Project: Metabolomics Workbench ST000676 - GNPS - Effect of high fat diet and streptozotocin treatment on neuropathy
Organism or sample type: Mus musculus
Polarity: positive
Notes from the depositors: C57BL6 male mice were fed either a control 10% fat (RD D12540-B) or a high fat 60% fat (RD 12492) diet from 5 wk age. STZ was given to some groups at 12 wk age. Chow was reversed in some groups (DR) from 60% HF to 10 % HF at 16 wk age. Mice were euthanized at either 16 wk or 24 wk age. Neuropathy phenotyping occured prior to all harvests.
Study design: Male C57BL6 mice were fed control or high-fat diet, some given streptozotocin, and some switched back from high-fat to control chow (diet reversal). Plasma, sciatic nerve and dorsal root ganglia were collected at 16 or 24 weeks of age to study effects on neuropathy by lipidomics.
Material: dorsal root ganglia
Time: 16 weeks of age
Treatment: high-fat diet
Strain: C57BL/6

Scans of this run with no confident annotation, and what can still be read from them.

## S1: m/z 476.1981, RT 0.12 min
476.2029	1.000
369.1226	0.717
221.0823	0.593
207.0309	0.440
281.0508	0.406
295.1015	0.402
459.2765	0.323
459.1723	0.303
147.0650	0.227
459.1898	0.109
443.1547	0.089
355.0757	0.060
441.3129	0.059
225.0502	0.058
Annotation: Likely siloxane background ion. Confidence 0.95.

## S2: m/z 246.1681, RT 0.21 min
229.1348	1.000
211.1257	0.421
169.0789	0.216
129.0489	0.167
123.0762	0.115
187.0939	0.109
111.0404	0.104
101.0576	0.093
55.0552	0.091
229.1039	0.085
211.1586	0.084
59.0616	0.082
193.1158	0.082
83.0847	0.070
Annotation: Mass differences fit C3H9N to 187.0939. Low-mass fragments fit 83.0847 C6H11+. No formula scored well. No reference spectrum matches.

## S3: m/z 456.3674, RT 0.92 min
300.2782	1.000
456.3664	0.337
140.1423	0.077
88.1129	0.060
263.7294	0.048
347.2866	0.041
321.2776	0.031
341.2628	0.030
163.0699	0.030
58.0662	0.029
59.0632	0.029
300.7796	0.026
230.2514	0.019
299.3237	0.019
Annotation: Low-mass fragments fit 140.1423 C9H18N+, 88.1129 C5H14N+. No formula scored well. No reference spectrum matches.

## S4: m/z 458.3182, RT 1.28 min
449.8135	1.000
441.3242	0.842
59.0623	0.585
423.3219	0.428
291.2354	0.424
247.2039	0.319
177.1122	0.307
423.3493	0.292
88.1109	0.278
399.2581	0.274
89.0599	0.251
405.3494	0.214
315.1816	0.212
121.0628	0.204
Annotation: Low-mass fragments fit 89.0599 C4H9O2+, 88.1109 C5H14N+. No formula scored well. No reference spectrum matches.

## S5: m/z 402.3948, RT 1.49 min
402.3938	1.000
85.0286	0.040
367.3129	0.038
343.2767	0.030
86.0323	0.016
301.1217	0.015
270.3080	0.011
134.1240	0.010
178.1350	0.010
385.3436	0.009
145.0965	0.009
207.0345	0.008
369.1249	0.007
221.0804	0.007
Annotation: Low-mass fragments fit 145.0965 C6H13N2O2+, 85.0286 C4H5O2+. No formula scored well. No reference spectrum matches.

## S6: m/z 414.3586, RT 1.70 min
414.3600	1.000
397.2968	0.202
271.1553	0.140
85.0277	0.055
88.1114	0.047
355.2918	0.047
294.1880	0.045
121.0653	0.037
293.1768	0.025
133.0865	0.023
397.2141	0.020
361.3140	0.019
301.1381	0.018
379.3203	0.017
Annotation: Ion formula probably C24H48NO4+.

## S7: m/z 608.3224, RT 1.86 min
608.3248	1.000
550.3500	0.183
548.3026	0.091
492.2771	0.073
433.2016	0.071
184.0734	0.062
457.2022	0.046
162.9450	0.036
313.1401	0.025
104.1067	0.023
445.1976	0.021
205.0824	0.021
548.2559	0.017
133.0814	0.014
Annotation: Mass differences fit C2H4O2 to 548.3026. Low-mass fragments fit 104.1067 C5H14NO+. No formula scored well. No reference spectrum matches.

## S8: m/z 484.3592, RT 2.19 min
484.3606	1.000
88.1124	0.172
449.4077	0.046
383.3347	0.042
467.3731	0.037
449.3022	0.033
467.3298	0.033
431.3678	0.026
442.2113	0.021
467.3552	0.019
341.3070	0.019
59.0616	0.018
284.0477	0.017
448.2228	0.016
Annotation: Mass differences fit NH3 to 467.3298. Low-mass fragments fit 88.1124 C5H14N+. No formula scored well. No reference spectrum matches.

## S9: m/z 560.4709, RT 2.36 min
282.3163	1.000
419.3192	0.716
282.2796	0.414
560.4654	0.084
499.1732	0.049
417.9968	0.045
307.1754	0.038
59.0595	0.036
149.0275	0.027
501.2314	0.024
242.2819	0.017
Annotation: Tentative formulas, best first: C32H66NO4S+, score 0.08. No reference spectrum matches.

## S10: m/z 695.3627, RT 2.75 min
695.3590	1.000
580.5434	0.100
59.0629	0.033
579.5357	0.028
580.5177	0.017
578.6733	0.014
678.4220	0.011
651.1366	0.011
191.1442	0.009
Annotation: Ion formula probably C35H57N2O8P2+. This ion alone may not settle the call.

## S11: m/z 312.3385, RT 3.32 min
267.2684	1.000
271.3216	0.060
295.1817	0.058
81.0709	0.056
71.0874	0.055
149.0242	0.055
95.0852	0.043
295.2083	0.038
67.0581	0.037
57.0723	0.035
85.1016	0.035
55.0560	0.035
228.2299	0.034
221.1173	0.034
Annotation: Low-mass fragments fit 81.0709 C6H9+. Tentative formulas, best first: C19H42N3+, score 0.11. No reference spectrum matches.

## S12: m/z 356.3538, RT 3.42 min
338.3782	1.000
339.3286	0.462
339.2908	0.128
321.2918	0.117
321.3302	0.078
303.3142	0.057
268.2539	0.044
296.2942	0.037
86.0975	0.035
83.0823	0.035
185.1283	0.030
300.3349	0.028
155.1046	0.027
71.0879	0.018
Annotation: The ion is C22H46NO2+.

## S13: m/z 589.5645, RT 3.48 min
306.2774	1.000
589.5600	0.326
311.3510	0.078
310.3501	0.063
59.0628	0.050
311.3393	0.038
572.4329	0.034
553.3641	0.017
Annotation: Tentative formulas, best first: C38H73N2O2+, score 0.17. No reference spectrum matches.

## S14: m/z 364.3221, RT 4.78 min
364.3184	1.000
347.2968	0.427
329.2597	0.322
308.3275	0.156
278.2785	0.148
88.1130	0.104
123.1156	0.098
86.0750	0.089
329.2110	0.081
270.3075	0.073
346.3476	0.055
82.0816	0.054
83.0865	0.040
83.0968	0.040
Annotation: The ion is C23H42NO2+.

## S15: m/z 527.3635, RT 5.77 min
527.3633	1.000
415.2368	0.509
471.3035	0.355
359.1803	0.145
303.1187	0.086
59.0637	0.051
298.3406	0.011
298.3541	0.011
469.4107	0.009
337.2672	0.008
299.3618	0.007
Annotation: Ion formula probably C33H52O3P+. Likely class: Benzene and substituted derivatives. Confidence 0.66.
Chance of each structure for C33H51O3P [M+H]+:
  CCCCC(CC)COp1oc2c(C)cc(C(C)(C)C)cc2c2cc(C(C)(C)C)cc(C(C)(C)C)c2o1, p=4%
  CCCCOP1Oc2c(cc(C(C)(C)C)cc2C(C)(C)C)Cc2cc(C(C)(C)C)cc(C(C)(C)C)c2O1 (in silico), p=3%
  CC(C)(C)c1cc2c(c(C(C)(C)C)c1)OP(=O)(Oc1c(C(C)(C)C)cc(C(C)(C)C)cc1C(C)(C)C)C2, p=3%
  CC(C)(C)OP1Oc2c(cc(C(C)(C)C)cc2C(C)(C)C)Cc2cc(C(C)(C)C)cc(C(C)(C)C)c2O1, p=3%
  not listed, p=87%
